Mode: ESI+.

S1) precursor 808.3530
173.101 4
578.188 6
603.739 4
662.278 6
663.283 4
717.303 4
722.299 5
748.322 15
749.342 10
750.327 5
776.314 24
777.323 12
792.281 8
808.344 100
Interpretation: Losses from the precursor: CH4O to 776.314, C2H4O2 to 748.322. [M+Na]+ of C43H51N3O11; a weak lead is Rifaximin, COC1C=COC2(C)Oc3c(C)c(O)c4c(O)c(c5c(nc6cc(C)ccn65)c4c3C2=O)NC(=O)C(C)=CC=CC(C)C(O)C(C)C(O)C(C)C(OC(C)=O)C1C or something close to it. A better scan would help confirm this. Eluted at 342 s.
Ranked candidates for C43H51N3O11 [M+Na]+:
- Rifaximin, COC1C=COC2(C)Oc3c(C)c(O)c4c(O)c(c5c(nc6cc(C)ccn65)c4c3C2=O)NC(=O)C(C)=CC=CC(C)C(O)C(C)C(O)C(C)C(OC(C)=O)C1C (0.37)
- COC1C=COC2(C)Oc3c(C)c(O)c4c(c3C2=O)C(=N)C(Nc2ccccc2)=C(NC(=O)C(C)=CC=CC(C)C(O)C(C)C(O)C(C)C(OC(C)=O)C1C)C4=O (0.04)
- something else (0.59)

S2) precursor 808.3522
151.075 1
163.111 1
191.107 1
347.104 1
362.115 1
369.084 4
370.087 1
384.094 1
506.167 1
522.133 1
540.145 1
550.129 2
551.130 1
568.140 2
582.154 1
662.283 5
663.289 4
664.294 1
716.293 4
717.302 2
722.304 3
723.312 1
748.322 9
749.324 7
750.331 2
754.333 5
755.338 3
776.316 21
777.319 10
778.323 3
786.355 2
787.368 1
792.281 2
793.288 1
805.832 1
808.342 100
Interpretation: Losses from the precursor: CH4O to 776.316, C2H4O2 to 748.322, C6H10O4 to 662.283. Tentatively Rifaximin, COC1C=COC2(C)Oc3c(C)c(O)c4c(O)c(c5c(nc6cc(C)ccn65)c4c3C2=O)NC(=O)C(C)=CC=CC(C)C(O)C(C)C(O)C(C)C(OC(C)=O)C1C (C43H51N3O11, [M+Na]+). A better scan would help confirm this. Eluted at 343 s.
Ranked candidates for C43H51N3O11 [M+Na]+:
- Rifaximin, COC1C=COC2(C)Oc3c(C)c(O)c4c(O)c(c5c(nc6cc(C)ccn65)c4c3C2=O)NC(=O)C(C)=CC=CC(C)C(O)C(C)C(O)C(C)C(OC(C)=O)C1C (0.50)
- COC1C=COC2(C)Oc3c(C)c(O)c4c(c3C2=O)C(=N)C(Nc2ccccc2)=C(NC(=O)C(C)=CC=CC(C)C(O)C(C)C(O)C(C)C(OC(C)=O)C1C)C4=O (0.05)
- CCc1ccn2c(c1)nc1c3c4c5cc(O)c3c(O)c(c12)NC(=O)C(C)=CC=CC(C)C(O)C(C)C(O)C(C)C(OC(C)=O)C(C)C(OC)C=COC(C)(O5)C4=O (0.03)
- COC1C=COC2(C)Oc3c(C)c(O)c4c(O)c(c5c(nc6c(C)cccn65)c4c3C2=O)NC(=O)C(C)=CC=CC(C)C(O)C(C)C(O)C(C)C(OC(C)=O)C1C (0.03)
- something else (0.39)

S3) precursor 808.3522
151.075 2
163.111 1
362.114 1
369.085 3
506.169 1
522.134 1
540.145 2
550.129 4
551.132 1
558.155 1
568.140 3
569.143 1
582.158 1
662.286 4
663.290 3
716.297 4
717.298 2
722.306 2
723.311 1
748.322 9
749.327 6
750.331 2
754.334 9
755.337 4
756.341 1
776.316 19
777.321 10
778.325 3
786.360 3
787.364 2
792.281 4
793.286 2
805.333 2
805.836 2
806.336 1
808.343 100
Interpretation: Losses from the precursor: CH4O to 776.316, C2H4O2 to 748.322, C6H10O4 to 662.286. Tentatively Rifaximin, COC1C=COC2(C)Oc3c(C)c(O)c4c(O)c(c5c(nc6cc(C)ccn65)c4c3C2=O)NC(=O)C(C)=CC=CC(C)C(O)C(C)C(O)C(C)C(OC(C)=O)C1C (C43H51N3O11, [M+Na]+). A better scan would help confirm this. Eluted at 345 s.
Ranked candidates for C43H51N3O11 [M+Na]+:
- Rifaximin, COC1C=COC2(C)Oc3c(C)c(O)c4c(O)c(c5c(nc6cc(C)ccn65)c4c3C2=O)NC(=O)C(C)=CC=CC(C)C(O)C(C)C(O)C(C)C(OC(C)=O)C1C (0.53)
- COC1C=COC2(C)Oc3c(C)c(O)c4c(c3C2=O)C(=N)C(Nc2ccccc2)=C(NC(=O)C(C)=CC=CC(C)C(O)C(C)C(O)C(C)C(OC(C)=O)C1C)C4=O (0.06)
- CCc1ccn2c(c1)nc1c3c4c5cc(O)c3c(O)c(c12)NC(=O)C(C)=CC=CC(C)C(O)C(C)C(O)C(C)C(OC(C)=O)C(C)C(OC)C=COC(C)(O5)C4=O (0.04)
- COC1C=COC2(C)Oc3c(C)c(O)c4c(O)c(c5c(nc6c(C)cccn65)c4c3C2=O)NC(=O)C(C)=CC=CC(C)C(O)C(C)C(O)C(C)C(OC(C)=O)C1C (0.03)
- something else (0.34)

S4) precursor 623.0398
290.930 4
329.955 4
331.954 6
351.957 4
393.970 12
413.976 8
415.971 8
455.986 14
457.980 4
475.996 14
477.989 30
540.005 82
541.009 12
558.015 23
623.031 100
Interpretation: Likely inorganic or metal-containing ion. A better scan would help confirm this. Eluted at 349 s.

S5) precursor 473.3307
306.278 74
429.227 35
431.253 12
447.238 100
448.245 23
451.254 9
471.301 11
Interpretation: Best ion formula, uncertain: C27H46NaO5+. A better scan would help confirm this. Eluted at 365 s.

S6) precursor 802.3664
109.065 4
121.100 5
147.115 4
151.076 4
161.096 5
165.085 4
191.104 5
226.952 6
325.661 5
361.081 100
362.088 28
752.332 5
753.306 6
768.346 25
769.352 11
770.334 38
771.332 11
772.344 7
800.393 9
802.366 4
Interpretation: Losses from the precursor: CH4O to 770.334. Best ion formula, uncertain: C43H52N3O12+. A better scan would help confirm this. Eluted at 369 s.
Ranked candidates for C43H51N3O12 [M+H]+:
- COC1C=COC2(C)Oc3c(C)c(O)c4c(O)c(c5c(nc6cc(C)ccn65)c4c3C2=O)NC(=O)C(C)=CC=CC(C)C(O)C(C)C(O)C(C)(O)C(OC(C)=O)C1C (0.07)
- COC1C=COC2(C)Oc3c(C)c(O)c4c(O)c(c5c(nc6cc(C)ccn65)c4c3C2=O)NC(=O)C(C)=CC=CC(C)C(O)C(C)(O)C(O)C(C)C(OC(C)=O)C1C (0.06)
- COC1C=COC2(C)Oc3c(C)c(O)c4c(O)c(c(C=Nc5ccncc5)c(O)c4c3C2=O)NC(=O)C(C)=CC=CC(C)C(O)C(C)C(O)C(C)C(OC(C)=O)C1C (0.05)
- COC1C=COC2(C)Oc3c(C)c(O)c4c(O)c(c5c(nc6cc(CO)ccn65)c4c3C2=O)NC(=O)C(C)=CC=CC(C)C(O)C(C)C(O)C(C)C(OC(C)=O)C1C (0.04)
- something else (0.78)

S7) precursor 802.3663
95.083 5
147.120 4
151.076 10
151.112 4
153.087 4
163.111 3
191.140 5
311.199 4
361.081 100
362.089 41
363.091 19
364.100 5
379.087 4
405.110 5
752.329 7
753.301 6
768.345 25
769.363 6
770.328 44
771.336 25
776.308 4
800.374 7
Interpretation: Losses from the precursor: CH4O to 770.328. Best ion formula, uncertain: C43H52N3O12+. A better scan would help confirm this. Eluted at 370 s.
Ranked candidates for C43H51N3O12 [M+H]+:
- COC1C=COC2(C)Oc3c(C)c(O)c4c(O)c(c5c(nc6cc(C)ccn65)c4c3C2=O)NC(=O)C(C)=CC=CC(C)C(O)C(C)C(O)C(C)(O)C(OC(C)=O)C1C (0.07)
- COC1C=COC2(C)Oc3c(C)c(O)c4c(O)c(c5c(nc6cc(C)ccn65)c4c3C2=O)NC(=O)C(C)=CC=CC(C)C(O)C(C)(O)C(O)C(C)C(OC(C)=O)C1C (0.06)
- COC1C=COC2(C)Oc3c(C)c(O)c4c(O)c(c(C=Nc5ccncc5)c(O)c4c3C2=O)NC(=O)C(C)=CC=CC(C)C(O)C(C)C(O)C(C)C(OC(C)=O)C1C (0.05)
- COC1C=COC2(C)Oc3c(C)c(O)c4c(O)c(c5c(nc6cc(CO)ccn65)c4c3C2=O)NC(=O)C(C)=CC=CC(C)C(O)C(C)C(O)C(C)C(OC(C)=O)C1C (0.04)
- something else (0.78)

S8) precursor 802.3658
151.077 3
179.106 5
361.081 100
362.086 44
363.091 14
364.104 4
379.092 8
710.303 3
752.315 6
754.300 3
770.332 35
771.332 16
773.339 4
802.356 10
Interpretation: Losses from the precursor: CH4O to 770.332. Best ion formula, uncertain: C43H52N3O12+. A better scan would help confirm this. Eluted at 374 s.
Ranked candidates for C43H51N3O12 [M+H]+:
- COC1C=COC2(C)Oc3c(C)c(O)c4c(O)c(c5c(nc6cc(C)ccn65)c4c3C2=O)NC(=O)C(C)=CC=CC(C)C(O)C(C)C(O)C(C)(O)C(OC(C)=O)C1C (0.07)
- COC1C=COC2(C)Oc3c(C)c(O)c4c(O)c(c5c(nc6cc(C)ccn65)c4c3C2=O)NC(=O)C(C)=CC=CC(C)C(O)C(C)(O)C(O)C(C)C(OC(C)=O)C1C (0.06)
- COC1C=COC2(C)Oc3c(C)c(O)c4c(O)c(c(C=Nc5ccncc5)c(O)c4c3C2=O)NC(=O)C(C)=CC=CC(C)C(O)C(C)C(O)C(C)C(OC(C)=O)C1C (0.05)
- COC1C=COC2(C)Oc3c(C)c(O)c4c(O)c(c5c(nc6cc(CO)ccn65)c4c3C2=O)NC(=O)C(C)=CC=CC(C)C(O)C(C)C(O)C(C)C(OC(C)=O)C1C (0.04)
- something else (0.78)

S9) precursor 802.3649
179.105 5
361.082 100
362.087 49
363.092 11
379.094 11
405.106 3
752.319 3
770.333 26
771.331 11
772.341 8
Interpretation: Losses from the precursor: CH4O to 770.333. Best ion formula, uncertain: C43H52N3O12+. A better scan would help confirm this. Eluted at 374 s.
Ranked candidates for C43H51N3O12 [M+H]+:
- COC1C=COC2(C)Oc3c(C)c(O)c4c(O)c(c5c(nc6cc(C)ccn65)c4c3C2=O)NC(=O)C(C)=CC=CC(C)C(O)C(C)C(O)C(C)(O)C(OC(C)=O)C1C (0.07)
- COC1C=COC2(C)Oc3c(C)c(O)c4c(O)c(c5c(nc6cc(C)ccn65)c4c3C2=O)NC(=O)C(C)=CC=CC(C)C(O)C(C)(O)C(O)C(C)C(OC(C)=O)C1C (0.06)
- COC1C=COC2(C)Oc3c(C)c(O)c4c(O)c(c(C=Nc5ccncc5)c(O)c4c3C2=O)NC(=O)C(C)=CC=CC(C)C(O)C(C)C(O)C(C)C(OC(C)=O)C1C (0.05)
- COC1C=COC2(C)Oc3c(C)c(O)c4c(O)c(c5c(nc6cc(CO)ccn65)c4c3C2=O)NC(=O)C(C)=CC=CC(C)C(O)C(C)C(O)C(C)C(OC(C)=O)C1C (0.04)
- something else (0.78)

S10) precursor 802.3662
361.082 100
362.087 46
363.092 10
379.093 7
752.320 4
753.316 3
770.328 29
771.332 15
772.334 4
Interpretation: Losses from the precursor: CH4O to 770.328. Best ion formula, uncertain: C43H52N3O12+. A better scan would help confirm this. Eluted at 377 s.
Ranked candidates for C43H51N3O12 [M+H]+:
- COC1C=COC2(C)Oc3c(C)c(O)c4c(O)c(c5c(nc6cc(C)ccn65)c4c3C2=O)NC(=O)C(C)=CC=CC(C)C(O)C(C)C(O)C(C)(O)C(OC(C)=O)C1C (0.07)
- COC1C=COC2(C)Oc3c(C)c(O)c4c(O)c(c5c(nc6cc(C)ccn65)c4c3C2=O)NC(=O)C(C)=CC=CC(C)C(O)C(C)(O)C(O)C(C)C(OC(C)=O)C1C (0.06)
- COC1C=COC2(C)Oc3c(C)c(O)c4c(O)c(c(C=Nc5ccncc5)c(O)c4c3C2=O)NC(=O)C(C)=CC=CC(C)C(O)C(C)C(O)C(C)C(OC(C)=O)C1C (0.05)
- COC1C=COC2(C)Oc3c(C)c(O)c4c(O)c(c5c(nc6cc(CO)ccn65)c4c3C2=O)NC(=O)C(C)=CC=CC(C)C(O)C(C)C(O)C(C)C(OC(C)=O)C1C (0.04)
- something else (0.78)

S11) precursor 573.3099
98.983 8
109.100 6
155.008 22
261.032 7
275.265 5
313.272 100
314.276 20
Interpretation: Fragments: 313.272 C19H37O3+, 155.008 C3H8O5P+, 109.100 C8H13+, 98.983 H4O4P+. Likely the lipid LPI 16:0 (C25H49O12P, [M+H]+). Eluted at 381 s.

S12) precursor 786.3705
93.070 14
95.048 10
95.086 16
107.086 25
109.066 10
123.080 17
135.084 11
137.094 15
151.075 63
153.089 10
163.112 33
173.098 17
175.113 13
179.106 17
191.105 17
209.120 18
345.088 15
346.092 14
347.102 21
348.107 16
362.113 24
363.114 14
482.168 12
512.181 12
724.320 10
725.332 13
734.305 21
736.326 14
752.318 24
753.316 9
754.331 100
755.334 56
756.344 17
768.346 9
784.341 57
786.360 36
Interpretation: Losses from the precursor: CH4O to 754.331. Peaks explained: 754.331 C42H48N3O10+, 151.075 C9H11O2+. [M+H]+ of C43H51N3O11; probably Rifaximin, COC1C=COC2(C)Oc3c(C)c(O)c4c(O)c(c5c(nc6cc(C)ccn65)c4c3C2=O)NC(=O)C(C)=CC=CC(C)C(O)C(C)C(O)C(C)C(OC(C)=O)C1C or a near isomer. Eluted at 386 s.
Ranked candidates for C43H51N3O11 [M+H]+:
- Rifaximin, COC1C=COC2(C)Oc3c(C)c(O)c4c(O)c(c5c(nc6cc(C)ccn65)c4c3C2=O)NC(=O)C(C)=CC=CC(C)C(O)C(C)C(O)C(C)C(OC(C)=O)C1C (0.11)
- something else (0.89)

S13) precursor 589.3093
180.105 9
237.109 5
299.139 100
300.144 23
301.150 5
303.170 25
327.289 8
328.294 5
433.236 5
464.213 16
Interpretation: [M+H]+ of C33H40N4O6; a weak lead is C=CC1=C(C)C(Cc2[nH]c(Cc3[nH]c(C=C4NC(=O)C(C)=C4CC)c(C)c3CCC(=O)O)c(CCC(=O)O)c2C)NC1=O or something close to it. Class: Tetrapyrroles and derivatives. Eluted at 399 s.

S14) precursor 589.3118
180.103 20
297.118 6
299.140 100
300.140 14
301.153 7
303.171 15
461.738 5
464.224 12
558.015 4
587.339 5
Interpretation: Assigned ions: 464.224 C31H30NO3+, 180.103 C10H14NO2+. [M+H]+ of C33H40N4O6; a weak lead is C=CC1=C(C)C(Cc2[nH]c(Cc3[nH]c(C=C4NC(=O)C(C)=C4CC)c(C)c3CCC(=O)O)c(CCC(=O)O)c2C)NC1=O or something close to it. Class: Tetrapyrroles and derivatives. Eluted at 418 s.

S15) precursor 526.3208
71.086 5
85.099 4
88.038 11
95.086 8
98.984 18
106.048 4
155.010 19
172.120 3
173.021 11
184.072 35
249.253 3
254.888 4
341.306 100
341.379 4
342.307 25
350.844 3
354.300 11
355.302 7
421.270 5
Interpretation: Fragment formulas: 354.300 C21H40NO3+, 341.306 C21H41O3+, 184.072 C5H15NO4P+, 98.984 H4O4P+, 95.086 C7H11+, 88.038 C3H6NO2+. Likely the lipid LPS 18:0 (C24H48NO9P, [M+H]+). Eluted at 424 s.

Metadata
Sample origin: Homo sapiens
MS platform: maXis
Preparation in this study: Fecal extracts analysed by C18 reversed-phase UHPLC coupled to a high-resolution Q-Exactive mass spectrometer.
Material: feces
Clinical group: Crohn's disease
Title: IBD Severity Part 2 Human Samples
Tags: Human, IBD, Fecal, Serum
Repository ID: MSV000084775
